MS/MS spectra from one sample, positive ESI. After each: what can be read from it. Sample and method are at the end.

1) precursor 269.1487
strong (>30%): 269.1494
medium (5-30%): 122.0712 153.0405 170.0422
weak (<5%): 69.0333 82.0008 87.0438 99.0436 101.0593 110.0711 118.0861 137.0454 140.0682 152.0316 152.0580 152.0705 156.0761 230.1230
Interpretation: Best ion formula, uncertain: C13H21N2O4+. The call may need more than this one scan. RT = 5.0 min

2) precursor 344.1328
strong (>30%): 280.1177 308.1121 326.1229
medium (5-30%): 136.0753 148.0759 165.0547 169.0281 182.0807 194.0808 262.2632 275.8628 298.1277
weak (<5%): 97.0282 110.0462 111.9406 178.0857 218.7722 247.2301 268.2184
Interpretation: [M+H]+ of C15H21NO8; probably N-Fructosyl tyrosine, O=C(O)C(Cc1ccc(O)cc1)NCC1(O)OC(CO)C(O)C1O or a near isomer. Confidence 0.74. RT = 4.8 min.
Annotated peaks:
97.0282 C5H5O2+
136.0753 C8H10NO+
148.0759 C9H10NO+ loss of C6H12O7
165.0547 C9H9O3+ loss of C6H13NO5
178.0857 C10H12NO2+ loss of C5H10O6
182.0807 C9H12NO3+ loss of C6H10O5
194.0808 C10H12NO3+ loss of C5H10O5
280.1177 C14H18NO5+ loss of CH2O2 + H2O
298.1277 C14H20NO6+ loss of CH2O2
308.1121 C15H18NO6+ loss of 2 H2O
326.1229 C15H20NO7+ loss of H2O
Ranked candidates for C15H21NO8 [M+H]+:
N-(1-deoxy-fructopyranos-1-yl)-tyrosine betaine, O=C(O)C(Cc1ccc(O)cc1)NCC1(O)OCC(O)C(O)C1O 15%
N-Fructosyl tyrosine, O=C(O)C(Cc1ccc(O)cc1)NCC1(O)OC(CO)C(O)C1O 11%
O=C(O)C(Cc1ccc(O)cc1)NCC(=O)C(O)C(O)C(O)CO 3%
other 71%

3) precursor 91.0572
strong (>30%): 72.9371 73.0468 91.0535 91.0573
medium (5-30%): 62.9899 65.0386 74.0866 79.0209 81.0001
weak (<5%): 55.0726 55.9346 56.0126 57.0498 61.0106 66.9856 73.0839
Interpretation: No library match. No formula scored well. Precursor loses H2O to 73.0468. RT = 5.0 min

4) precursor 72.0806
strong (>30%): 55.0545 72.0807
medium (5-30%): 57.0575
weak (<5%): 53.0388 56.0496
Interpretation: Ion C4H10N+, likely [M+H]+ of C4H9N; structure open. Confidence 0.92. RT = 4.9 min.
Annotated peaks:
55.0545 C4H7+ loss of NH3
72.0807 C4H10N+ (precursor)
Ranked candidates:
Pyrrolidine, C1CCNC1 as [M+H]+ 19%
1-amino-2-methylpropan-2-ol, CC(C)(O)CN as [M+H-H2O]+ 5%
other 76%

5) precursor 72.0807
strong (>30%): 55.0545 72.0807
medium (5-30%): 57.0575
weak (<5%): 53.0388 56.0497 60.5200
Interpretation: Ion C4H10N+, likely [M+H]+ of C4H9N; structure open. Confidence 0.92. RT = 5.1 min.
Annotated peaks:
55.0545 C4H7+ loss of NH3
56.0497 C3H6N+ loss of CH4
72.0807 C4H10N+ (precursor)
Ranked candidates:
Pyrrolidine, C1CCNC1 as [M+H]+ 19%
1-amino-2-methylpropan-2-ol, CC(C)(O)CN as [M+H-H2O]+ 5%
other 76%

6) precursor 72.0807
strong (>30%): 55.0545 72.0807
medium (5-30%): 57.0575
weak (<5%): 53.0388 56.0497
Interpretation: Ion C4H10N+, likely [M+H]+ of C4H9N; structure open. Confidence 0.92. RT = 5.0 min.
Annotated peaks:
55.0545 C4H7+ loss of NH3
72.0807 C4H10N+ (precursor)
Ranked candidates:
Pyrrolidine, C1CCNC1 as [M+H]+ 19%
1-amino-2-methylpropan-2-ol, CC(C)(O)CN as [M+H-H2O]+ 5%
other 76%

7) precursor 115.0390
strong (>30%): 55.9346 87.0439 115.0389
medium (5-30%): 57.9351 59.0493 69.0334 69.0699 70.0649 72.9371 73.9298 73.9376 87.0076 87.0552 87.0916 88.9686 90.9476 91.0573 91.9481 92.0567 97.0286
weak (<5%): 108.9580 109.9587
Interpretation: Composition C5H7O3+; not identified further. This scan alone may not settle the call. Some main peaks are unassigned, so the spectrum may be mixed. RT = 5.1 min

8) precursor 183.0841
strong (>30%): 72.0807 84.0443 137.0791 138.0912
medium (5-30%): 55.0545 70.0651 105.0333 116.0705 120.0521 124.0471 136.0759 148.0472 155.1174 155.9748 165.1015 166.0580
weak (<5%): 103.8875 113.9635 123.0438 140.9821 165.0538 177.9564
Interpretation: Composition C9H12NO3+; not identified further. What was isolated is the M+1 isotope of that ion. RT = 5.0 min

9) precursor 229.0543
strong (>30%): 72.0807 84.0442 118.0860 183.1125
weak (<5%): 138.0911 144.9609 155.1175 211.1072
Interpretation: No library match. No formula scored well. RT = 5.1 min

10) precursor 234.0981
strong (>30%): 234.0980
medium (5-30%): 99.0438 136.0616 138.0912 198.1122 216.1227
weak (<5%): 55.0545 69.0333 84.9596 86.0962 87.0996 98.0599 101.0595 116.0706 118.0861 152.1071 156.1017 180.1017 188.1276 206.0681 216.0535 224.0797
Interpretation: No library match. No formula scored well. Fragments with one fitting formula: 138.0912 C8H12NO+, 136.0616 C5H6N5+, 116.0706 C5H10NO2+, 101.0595 C5H9O2+, 99.0438 C5H7O2+, 98.0599 C5H8NO+, 86.0962 C5H12N+, 69.0333 C4H5O+, 55.0545 C4H7+. Commonly read as 136.0616 (protonated adenine), though other structures fit. RT = 5.0 min

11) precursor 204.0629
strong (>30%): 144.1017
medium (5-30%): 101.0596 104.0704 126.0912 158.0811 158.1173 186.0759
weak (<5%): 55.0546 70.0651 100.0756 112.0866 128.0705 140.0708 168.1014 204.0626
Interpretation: Composition C9H11NNaO3+; not identified further. Another ion of the same compound would help confirm this. RT = 4.9 min

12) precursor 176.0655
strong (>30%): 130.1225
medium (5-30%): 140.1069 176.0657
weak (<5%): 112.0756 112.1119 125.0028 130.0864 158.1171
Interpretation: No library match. No formula scored well. RT = 4.9 min

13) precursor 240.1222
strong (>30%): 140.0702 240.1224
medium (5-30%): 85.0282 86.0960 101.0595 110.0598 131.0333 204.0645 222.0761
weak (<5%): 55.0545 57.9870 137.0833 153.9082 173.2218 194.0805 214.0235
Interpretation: Best ion formula, uncertain: C12H18NO4+. Confidence 0.58. RT = 4.9 min.
Annotated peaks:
55.0545 C4H7+ loss of C8H11NO4
85.0282 C4H5O2+ loss of C8H13NO2
86.0960 C5H12N+ loss of C7H6O4
101.0595 C5H9O2+ loss of C7H9NO2
110.0598 C6H8NO+ loss of C6H10O3
131.0333 C5H7O4+ loss of C7H11N
140.0702 C7H10NO2+ loss of C5H8O2
194.0805 C10H12NO3+ loss of C2H6O
240.1224 C12H18NO4+ (precursor)

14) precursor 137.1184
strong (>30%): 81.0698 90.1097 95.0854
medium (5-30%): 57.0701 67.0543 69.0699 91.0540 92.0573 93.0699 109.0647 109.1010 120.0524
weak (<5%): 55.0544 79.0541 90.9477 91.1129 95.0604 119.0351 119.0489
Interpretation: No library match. No formula scored well. Fragments with one fitting formula: 109.1010 C8H13+, 95.0854 C7H11+, 93.0699 C7H9+, 81.0698 C6H9+, 69.0699 C5H9+, 67.0543 C5H7+. RT = 5.0 min

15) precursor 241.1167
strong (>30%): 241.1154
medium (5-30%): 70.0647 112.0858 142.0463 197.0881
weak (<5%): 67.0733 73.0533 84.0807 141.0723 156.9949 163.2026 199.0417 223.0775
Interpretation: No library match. No formula scored well. Fragments with one fitting formula: 84.0807 C5H10N+, 70.0647 C4H8N+. Commonly read as 84.0807 (lysine or pipecolate immonium), 70.0647 (proline immonium), though other structures fit. RT = 4.8 min

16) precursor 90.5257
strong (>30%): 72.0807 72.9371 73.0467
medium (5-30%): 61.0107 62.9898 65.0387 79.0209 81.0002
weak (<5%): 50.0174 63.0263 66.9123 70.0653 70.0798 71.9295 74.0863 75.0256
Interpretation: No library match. No formula scored well. RT = 5.1 min

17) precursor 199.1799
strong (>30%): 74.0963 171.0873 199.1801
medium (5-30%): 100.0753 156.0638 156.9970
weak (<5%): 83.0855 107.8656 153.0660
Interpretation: Ion C11H23N2O+, likely [M+H]+ of C11H22N2O; structure open. Class: Organic carbonic acids and derivatives. This scan alone may not settle the call. Confidence 0.89. RT = 5.1 min.
Annotated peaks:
74.0963 C4H12N+ loss of C7H11NO
83.0855 C6H11+ loss of C5H12N2O
100.0753 C5H10NO+ loss of C6H13N
199.1801 C11H23N2O+ (precursor)
Ranked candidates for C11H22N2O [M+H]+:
3-cyclohexyl-1,1-diethylurea, CCN(CC)C(=O)NC1CCCCC1 18%
other 82%

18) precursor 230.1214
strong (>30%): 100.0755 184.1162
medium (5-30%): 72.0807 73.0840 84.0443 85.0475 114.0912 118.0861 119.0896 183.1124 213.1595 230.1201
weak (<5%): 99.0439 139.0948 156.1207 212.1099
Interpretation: Best ion formula, uncertain: C11H20NO2S+. Confidence 0.74. RT = 5.2 min.
Annotated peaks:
72.0807 C4H10N+ loss of C7H10O2S
84.0443 C4H6NO+ loss of C7H14OS
100.0755 C5H10NO+ loss of C6H10OS
114.0912 C6H12NO+ loss of C5H8OS
118.0861 C5H12NO2+ loss of C6H8S
119.0896 C6H15S+ loss of C5H5NO2
230.1201 C11H20NO2S+ (precursor)

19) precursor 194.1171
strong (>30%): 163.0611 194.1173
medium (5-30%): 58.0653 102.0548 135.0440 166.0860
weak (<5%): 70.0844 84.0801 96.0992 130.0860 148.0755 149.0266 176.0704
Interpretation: Ion C11H16NO2+, likely [M+H]+ of C11H15NO2; structure open. RT = 4.9 min

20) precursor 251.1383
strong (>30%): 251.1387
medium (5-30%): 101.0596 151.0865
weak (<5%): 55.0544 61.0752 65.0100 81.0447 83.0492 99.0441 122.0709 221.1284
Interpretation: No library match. Candidate ion formulas, none certain: C13H19N2O3+, score 0.87. The first would be C13H18N2O3 as [M+H]+. If C13H19N2O3+: assigned ions: 221.1284 C12H17N2O2+, 151.0865 C8H11N2O+, 101.0596 C5H9O2+, 99.0441 C5H7O2+, 83.0492 C5H7O+, 81.0447 C4H5N2+, 61.0752 C2H9N2+, 55.0544 C4H7+. Precursor loses CH2O to 221.1284. RT = 5.1 min

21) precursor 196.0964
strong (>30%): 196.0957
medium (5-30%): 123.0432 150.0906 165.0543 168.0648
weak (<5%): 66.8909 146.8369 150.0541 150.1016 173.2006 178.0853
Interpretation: Tentatively N-Methyltyrosine, CNC(Cc1ccc(O)cc1)C(=O)O (C10H13NO3, [M+H]+). Confidence 0.53. RT = 4.9 min.
Annotated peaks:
123.0432 C7H7O2+ loss of C3H7NO
150.0541 C8H8NO2+ loss of C2H6O
150.0906 C9H12NO+ loss of CH2O2
165.0543 C9H9O3+ loss of CH5N
168.0648 C8H10NO3+ loss of C2H4
178.0853 C10H12NO2+ loss of H2O
196.0957 C10H14NO3+ (precursor)
Ranked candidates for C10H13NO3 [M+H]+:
N-Methyltyrosine, CNC(Cc1ccc(O)cc1)C(=O)O 53%
other 47%

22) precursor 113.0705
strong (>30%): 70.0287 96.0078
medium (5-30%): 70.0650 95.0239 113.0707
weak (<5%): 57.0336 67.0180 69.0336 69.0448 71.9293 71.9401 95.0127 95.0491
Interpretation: Best ion formula, uncertain: C5H9N2O+. Confidence 0.71. RT = 5.0 min.
Annotated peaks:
70.0287 C3H4NO+ loss of C2H5N
70.0650 C4H8N+ loss of HNCO
113.0707 C5H9N2O+ (precursor)

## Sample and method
Organism: Homo sapiens
Treatment: vegan diet
Material: stool
Extract: wet
Method: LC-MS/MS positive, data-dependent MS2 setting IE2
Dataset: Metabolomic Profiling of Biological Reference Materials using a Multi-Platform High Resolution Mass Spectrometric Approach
Keywords: Metabolomics, Biofluid
Repository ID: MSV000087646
